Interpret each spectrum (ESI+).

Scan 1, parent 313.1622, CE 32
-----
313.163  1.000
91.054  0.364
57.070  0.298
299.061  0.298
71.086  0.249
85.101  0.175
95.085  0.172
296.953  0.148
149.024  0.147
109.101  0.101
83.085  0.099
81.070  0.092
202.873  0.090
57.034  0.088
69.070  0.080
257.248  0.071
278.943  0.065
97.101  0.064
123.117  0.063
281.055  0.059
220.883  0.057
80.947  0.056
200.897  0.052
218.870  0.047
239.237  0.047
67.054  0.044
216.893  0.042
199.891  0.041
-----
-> Ion formula probably C14H26NaO6+. This spectrum alone may not be enough to confirm it. The spectrum may be mixed. RT = 988 s.
Peak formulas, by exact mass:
57.034 C3H5O+
57.070 C4H9+
67.054 C5H7+
69.070 C5H9+
71.086 C5H11+
81.070 C6H9+
83.085 C6H11+
85.101 C6H13+
91.054 C7H7+
95.085 C7H11+
97.101 C7H13+
109.101 C8H13+
123.117 C9H15+
313.163 precursor

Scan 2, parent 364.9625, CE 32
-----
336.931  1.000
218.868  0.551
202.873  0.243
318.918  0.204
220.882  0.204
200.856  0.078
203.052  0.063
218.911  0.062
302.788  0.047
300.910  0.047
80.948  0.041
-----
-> Likely inorganic or metal-containing ion. The spectrum may be mixed. RT = 989 s

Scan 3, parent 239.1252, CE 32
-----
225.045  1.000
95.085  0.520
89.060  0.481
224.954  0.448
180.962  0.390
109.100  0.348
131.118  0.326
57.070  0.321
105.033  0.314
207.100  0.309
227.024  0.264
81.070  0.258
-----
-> Ion formula probably C11H20NaO4+. The spectrum may be mixed. RT = 991 s.
Peak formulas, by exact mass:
57.070 C4H9+
81.070 C6H9+
89.060 C4H9O2+
95.085 C7H11+
105.033 C7H5O+
109.100 C8H13+
207.100 C10H16NaO3+ (loss of CH4O)

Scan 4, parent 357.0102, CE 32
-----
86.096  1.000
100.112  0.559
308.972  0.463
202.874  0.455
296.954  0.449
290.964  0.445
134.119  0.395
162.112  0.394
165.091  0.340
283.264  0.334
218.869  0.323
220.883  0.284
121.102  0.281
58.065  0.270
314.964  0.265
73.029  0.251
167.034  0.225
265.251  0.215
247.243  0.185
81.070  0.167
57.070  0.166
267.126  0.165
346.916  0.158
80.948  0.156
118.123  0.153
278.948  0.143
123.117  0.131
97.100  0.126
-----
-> Likely inorganic or metal-containing ion. The spectrum may be mixed. RT = 989 s

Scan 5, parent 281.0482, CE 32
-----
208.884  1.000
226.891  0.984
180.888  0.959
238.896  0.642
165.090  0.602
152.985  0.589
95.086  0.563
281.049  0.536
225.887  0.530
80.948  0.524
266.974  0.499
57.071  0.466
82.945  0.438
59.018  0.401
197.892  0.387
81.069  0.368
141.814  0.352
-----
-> Likely inorganic or metal-containing ion. RT = 989 s

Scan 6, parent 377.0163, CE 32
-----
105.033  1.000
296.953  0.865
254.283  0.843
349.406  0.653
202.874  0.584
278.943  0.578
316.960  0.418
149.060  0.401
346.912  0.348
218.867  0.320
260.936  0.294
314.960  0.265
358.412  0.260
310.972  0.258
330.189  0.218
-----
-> Likely inorganic or metal-containing ion. A better scan would help confirm this. The spectrum may be mixed. RT = 990 s

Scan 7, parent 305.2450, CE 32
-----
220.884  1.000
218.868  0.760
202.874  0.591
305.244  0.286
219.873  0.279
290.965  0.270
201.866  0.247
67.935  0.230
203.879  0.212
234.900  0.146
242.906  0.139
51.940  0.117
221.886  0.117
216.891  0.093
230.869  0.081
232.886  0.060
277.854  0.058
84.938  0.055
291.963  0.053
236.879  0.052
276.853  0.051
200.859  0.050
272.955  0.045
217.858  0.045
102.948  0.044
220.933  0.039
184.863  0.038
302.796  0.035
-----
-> Ion formula C18H34NaO2+; adduct and structure open. This ion alone may not settle the call. Some main peaks are unassigned, so the spectrum may be mixed. The spectrum may be mixed. RT = 991 s

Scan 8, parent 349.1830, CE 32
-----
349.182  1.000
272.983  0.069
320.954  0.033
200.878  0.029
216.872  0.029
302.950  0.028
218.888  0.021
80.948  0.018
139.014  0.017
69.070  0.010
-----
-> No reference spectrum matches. Formula: undetermined. Fragments with one fitting formula: 139.014 C5H3N2O3+, 69.070 C5H9+. The spectrum may be mixed. RT = 990 s

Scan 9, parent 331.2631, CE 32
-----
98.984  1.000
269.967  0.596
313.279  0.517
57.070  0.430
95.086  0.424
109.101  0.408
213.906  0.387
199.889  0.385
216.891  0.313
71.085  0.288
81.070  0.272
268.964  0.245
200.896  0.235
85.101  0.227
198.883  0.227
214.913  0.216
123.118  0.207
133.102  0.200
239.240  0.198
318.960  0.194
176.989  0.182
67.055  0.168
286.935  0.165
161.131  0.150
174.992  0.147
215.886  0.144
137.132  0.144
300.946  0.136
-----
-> Ion formula probably C22H35O2+. The spectrum may be mixed. RT = 989 s

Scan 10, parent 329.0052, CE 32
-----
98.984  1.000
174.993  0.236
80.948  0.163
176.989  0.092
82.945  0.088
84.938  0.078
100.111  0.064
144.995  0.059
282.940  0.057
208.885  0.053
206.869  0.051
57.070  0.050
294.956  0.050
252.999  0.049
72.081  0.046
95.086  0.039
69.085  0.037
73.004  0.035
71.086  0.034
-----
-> Likely inorganic or metal-containing ion. The spectrum may be mixed. RT = 988 s

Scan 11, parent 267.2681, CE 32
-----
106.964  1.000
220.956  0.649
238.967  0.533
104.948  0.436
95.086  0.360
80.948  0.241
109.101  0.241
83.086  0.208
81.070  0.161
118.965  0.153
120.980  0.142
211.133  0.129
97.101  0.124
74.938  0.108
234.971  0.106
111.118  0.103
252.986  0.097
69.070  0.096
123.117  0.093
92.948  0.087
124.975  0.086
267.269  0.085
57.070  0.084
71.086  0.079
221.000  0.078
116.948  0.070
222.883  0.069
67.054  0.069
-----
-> Ion formula probably C18H35O+. Some main peaks are unassigned, so the spectrum may be mixed. The spectrum may be mixed. RT = 990 s

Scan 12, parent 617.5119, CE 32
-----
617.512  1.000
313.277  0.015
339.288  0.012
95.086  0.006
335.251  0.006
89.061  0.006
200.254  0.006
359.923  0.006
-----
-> Ion formula C37H70NaO5+; adduct and structure open. A better scan would help confirm this. RT = 990 s

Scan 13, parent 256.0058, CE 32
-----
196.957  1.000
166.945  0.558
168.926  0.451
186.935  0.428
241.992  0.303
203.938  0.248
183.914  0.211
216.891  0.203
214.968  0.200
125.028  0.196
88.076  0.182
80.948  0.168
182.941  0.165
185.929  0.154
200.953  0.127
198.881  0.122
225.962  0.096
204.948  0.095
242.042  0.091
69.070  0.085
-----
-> Likely inorganic or metal-containing ion. RT = 990 s

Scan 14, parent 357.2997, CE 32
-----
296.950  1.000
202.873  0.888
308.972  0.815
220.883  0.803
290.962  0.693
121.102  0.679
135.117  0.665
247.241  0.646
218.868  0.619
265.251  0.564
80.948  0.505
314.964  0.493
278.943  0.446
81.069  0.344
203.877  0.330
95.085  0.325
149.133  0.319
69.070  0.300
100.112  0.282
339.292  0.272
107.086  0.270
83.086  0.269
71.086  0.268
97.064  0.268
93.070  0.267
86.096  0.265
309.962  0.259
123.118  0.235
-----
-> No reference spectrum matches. Formula: undetermined. Fragments with one fitting formula: 135.117 C10H15+, 121.102 C9H13+, 107.086 C8H11+, 100.112 C6H14N+, 95.085 C7H11+, 93.070 C7H9+, 86.096 C5H12N+, 83.086 C6H11+, 81.069 C6H9+, 71.086 C5H11+, 69.070 C5H9+. The spectrum may be mixed. RT = 989 s

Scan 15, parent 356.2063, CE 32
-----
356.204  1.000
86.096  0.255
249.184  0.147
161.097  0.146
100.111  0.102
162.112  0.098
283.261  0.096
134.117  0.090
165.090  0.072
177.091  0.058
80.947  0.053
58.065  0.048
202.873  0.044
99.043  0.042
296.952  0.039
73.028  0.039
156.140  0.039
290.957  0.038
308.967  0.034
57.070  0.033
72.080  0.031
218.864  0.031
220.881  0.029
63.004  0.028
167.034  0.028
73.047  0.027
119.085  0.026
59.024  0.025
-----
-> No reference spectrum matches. Formula: undetermined. Fragments with one fitting formula: 134.117 C6H16NO2+, 119.085 C9H11+, 86.096 C5H12N+, 73.028 C3H5O2+, 58.065 C3H8N+, 57.070 C4H9+. RT = 991 s

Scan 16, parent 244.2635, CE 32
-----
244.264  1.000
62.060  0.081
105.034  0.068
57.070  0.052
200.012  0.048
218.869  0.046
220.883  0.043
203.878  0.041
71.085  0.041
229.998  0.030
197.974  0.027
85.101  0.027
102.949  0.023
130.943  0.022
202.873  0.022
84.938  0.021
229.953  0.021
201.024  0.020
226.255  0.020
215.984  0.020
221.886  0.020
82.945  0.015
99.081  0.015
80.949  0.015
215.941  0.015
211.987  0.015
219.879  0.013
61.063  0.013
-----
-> Likely formula C15H33NO ([M+H]+, ion C15H34NO+). RT = 992 s

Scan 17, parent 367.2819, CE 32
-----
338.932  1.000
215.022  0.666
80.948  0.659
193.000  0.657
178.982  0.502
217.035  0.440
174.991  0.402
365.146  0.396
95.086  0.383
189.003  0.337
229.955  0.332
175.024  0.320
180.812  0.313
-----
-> Ion formula C20H40NaO4+; adduct and structure open. This ion alone may not settle the call. RT = 992 s

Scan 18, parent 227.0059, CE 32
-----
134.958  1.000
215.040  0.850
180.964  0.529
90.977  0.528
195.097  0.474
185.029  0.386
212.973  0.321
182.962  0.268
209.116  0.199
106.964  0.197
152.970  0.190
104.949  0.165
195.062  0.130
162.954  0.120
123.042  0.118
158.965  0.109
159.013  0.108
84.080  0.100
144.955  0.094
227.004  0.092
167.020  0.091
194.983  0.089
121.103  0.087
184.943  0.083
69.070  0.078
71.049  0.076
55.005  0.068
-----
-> Probably not a sample metabolite as such: nickel adduct ion, NiC6H12NO3Na+. The spectrum may be mixed. RT = 990 s

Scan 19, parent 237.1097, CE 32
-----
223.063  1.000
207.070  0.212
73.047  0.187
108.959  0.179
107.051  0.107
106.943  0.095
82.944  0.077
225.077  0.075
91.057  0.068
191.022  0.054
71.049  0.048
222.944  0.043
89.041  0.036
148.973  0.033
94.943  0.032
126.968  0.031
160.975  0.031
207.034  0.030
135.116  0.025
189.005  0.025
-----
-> Likely siloxane background ion. The spectrum may be mixed. RT = 991 s

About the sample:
Organism: Homo sapiens
Instrument: Thermo Q Exactive HF-X Orbitrap
Preparation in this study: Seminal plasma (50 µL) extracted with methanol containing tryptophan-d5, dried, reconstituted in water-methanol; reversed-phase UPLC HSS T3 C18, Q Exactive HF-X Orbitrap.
Sample: material: seminal plasma; clinical group: normal semen quality; birth outcome: Live birth; seminal quality: NSQ
Data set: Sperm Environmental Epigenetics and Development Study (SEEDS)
